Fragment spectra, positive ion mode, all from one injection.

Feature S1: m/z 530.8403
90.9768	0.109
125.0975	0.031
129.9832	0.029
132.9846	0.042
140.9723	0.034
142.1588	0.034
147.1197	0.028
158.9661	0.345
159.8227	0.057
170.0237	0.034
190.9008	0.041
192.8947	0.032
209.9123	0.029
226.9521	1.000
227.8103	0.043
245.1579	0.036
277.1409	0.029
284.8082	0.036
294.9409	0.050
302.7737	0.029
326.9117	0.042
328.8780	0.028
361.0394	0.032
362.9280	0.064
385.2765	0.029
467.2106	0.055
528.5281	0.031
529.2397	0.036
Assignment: Likely inorganic or metal-containing ion. RT 574 s.

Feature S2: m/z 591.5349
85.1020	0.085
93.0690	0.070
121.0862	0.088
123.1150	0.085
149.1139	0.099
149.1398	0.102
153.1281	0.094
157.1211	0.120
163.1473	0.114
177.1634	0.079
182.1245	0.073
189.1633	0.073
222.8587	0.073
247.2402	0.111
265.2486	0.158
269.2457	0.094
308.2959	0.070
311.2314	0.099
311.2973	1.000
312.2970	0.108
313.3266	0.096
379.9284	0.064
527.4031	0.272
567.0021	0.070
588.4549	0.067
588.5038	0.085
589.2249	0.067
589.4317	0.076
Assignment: Ion formula probably C38H71O4+. RT 570 s.

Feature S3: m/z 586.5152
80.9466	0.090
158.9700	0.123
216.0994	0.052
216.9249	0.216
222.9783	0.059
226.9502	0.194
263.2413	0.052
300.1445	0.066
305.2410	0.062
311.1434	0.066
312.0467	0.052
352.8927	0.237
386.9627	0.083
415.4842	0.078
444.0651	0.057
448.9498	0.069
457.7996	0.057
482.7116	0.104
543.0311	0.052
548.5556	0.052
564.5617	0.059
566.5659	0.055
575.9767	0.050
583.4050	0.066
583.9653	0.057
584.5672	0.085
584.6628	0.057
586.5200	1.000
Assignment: Ion formula C36H69NNaO3+; adduct and structure open. Another ion of the same compound would help confirm this. RT 587 s.

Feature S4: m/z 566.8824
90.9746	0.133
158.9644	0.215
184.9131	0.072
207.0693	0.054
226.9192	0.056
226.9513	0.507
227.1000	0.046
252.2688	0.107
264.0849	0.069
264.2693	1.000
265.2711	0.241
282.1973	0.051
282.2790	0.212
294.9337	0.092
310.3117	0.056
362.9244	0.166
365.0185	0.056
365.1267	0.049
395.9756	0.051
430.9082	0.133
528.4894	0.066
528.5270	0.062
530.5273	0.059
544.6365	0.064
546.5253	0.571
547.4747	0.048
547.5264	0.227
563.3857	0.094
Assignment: Likely inorganic or metal-containing ion. A better scan would help confirm this. RT 587 s.

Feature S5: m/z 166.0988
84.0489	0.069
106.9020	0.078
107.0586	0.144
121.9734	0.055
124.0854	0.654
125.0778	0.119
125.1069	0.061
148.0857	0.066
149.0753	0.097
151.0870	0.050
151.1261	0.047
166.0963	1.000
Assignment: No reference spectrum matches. Formula: undetermined. Low-mass fragments fit 151.0870 C8H11N2O+. RT 571 s.

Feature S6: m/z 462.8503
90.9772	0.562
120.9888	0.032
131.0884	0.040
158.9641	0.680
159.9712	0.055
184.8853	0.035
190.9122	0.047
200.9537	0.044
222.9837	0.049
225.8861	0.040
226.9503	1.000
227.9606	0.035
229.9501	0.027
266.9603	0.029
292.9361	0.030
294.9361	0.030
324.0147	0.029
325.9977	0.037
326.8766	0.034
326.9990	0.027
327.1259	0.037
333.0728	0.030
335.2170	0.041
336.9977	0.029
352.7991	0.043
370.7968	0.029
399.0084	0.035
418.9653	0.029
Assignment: Likely inorganic or metal-containing ion. RT 593 s.

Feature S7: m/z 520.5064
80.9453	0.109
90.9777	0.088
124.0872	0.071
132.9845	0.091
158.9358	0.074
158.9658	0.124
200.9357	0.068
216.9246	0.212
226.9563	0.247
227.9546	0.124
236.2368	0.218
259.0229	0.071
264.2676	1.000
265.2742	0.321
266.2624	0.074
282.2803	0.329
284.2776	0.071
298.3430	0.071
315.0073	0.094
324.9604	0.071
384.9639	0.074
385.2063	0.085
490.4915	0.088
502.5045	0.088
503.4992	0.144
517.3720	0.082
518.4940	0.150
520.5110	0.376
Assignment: Ion formula C34H66NO2+; adduct and structure open. Class: Sphingolipids. A better scan would help confirm this. RT 584 s.
Fragment ions: 236.2368: C16H30N+; 264.2676: C18H34N+; 282.2803: C18H36NO+; 520.5110: C34H66NO2+ (precursor)

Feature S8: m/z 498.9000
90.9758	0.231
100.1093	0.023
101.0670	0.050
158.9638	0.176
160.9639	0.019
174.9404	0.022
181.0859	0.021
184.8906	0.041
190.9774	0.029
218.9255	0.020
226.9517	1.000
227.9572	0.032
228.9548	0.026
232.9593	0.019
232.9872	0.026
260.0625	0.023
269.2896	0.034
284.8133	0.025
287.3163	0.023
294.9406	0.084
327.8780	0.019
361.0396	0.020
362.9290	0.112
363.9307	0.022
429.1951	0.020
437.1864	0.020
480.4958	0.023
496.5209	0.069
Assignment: Likely inorganic or metal-containing ion. RT 593 s.

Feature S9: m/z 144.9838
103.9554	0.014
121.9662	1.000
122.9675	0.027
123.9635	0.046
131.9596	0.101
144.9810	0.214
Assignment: Ion formula probably C5H2N2NaS+. A better scan would help confirm this. Much of the strong signal is not assigned to this ion. RT 594 s.

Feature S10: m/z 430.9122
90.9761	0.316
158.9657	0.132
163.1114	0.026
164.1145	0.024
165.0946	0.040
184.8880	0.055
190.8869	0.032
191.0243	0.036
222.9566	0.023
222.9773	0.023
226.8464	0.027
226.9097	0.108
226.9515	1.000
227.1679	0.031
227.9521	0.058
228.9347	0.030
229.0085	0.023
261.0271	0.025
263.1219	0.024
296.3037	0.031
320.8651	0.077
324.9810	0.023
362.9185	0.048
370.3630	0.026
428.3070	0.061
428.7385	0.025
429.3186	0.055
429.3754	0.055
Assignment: Likely inorganic or metal-containing ion. RT 573 s.

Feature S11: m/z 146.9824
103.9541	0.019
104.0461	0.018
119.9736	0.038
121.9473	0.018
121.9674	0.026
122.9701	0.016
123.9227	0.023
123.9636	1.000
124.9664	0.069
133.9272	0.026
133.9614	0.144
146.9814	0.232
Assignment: Likely inorganic or metal-containing ion. RT 579 s.

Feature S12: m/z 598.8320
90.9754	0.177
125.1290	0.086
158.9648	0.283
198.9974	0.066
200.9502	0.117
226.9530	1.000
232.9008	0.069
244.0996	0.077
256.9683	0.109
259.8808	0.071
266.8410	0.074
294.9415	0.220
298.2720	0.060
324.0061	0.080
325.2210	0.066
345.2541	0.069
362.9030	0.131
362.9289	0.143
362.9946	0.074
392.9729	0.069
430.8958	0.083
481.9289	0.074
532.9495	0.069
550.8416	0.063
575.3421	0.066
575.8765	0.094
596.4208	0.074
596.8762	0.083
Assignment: Likely inorganic or metal-containing ion. RT 581 s.

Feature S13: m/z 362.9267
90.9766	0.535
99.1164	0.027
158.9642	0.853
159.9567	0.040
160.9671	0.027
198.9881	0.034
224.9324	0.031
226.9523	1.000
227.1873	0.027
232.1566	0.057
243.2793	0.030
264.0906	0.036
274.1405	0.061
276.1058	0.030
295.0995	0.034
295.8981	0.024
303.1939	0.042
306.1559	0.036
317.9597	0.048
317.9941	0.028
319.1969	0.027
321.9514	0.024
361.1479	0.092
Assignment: Likely inorganic or metal-containing ion. RT 575 s.

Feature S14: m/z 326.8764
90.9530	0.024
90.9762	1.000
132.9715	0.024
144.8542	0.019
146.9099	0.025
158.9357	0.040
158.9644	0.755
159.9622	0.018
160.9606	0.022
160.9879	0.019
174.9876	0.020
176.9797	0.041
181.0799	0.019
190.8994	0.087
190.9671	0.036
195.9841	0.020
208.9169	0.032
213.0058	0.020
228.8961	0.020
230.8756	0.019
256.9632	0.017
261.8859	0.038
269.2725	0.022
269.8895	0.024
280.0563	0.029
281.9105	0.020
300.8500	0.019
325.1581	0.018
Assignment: Likely inorganic or metal-containing ion. RT 574 s.

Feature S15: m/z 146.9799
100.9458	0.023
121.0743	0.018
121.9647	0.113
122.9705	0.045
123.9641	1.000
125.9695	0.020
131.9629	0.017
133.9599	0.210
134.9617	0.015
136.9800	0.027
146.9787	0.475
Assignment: Likely inorganic or metal-containing ion. RT 595 s.

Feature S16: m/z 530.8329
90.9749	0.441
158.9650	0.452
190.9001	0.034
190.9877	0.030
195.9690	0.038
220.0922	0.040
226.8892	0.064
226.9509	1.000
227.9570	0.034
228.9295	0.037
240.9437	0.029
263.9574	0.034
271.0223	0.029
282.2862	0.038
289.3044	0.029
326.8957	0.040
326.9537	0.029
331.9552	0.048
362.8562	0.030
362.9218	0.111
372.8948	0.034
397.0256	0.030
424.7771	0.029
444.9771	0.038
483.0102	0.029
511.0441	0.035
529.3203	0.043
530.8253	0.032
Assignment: Likely inorganic or metal-containing ion. RT 595 s.

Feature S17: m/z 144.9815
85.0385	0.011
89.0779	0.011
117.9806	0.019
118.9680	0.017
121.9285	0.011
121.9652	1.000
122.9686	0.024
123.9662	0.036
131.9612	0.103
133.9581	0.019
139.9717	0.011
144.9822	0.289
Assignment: Likely inorganic or metal-containing ion. RT 587 s.

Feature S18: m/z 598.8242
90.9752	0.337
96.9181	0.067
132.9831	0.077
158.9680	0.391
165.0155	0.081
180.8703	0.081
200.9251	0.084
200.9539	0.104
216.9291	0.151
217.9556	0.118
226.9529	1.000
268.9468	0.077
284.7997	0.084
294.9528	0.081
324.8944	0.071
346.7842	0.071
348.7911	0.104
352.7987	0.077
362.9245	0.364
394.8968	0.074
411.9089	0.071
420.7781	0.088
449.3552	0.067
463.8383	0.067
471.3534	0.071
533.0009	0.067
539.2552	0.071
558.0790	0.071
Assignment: Likely inorganic or metal-containing ion. RT 576 s.

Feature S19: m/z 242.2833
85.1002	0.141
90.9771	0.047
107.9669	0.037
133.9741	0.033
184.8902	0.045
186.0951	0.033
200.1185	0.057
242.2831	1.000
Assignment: Ion formula C16H36N+; adduct and structure open. A better scan would help confirm this. RT 573 s.

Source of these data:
Organism or sample type: Homo sapiens
Acquired on: impact
Study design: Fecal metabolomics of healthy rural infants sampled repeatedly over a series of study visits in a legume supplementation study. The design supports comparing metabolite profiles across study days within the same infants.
Clinical group: healthy
Time: day 2
Material: feces
Method: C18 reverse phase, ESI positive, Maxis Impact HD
Extract: ethanol-water (9:1)
Study: Malawi Legume Study
Tags: Stool, metabolomics
Repository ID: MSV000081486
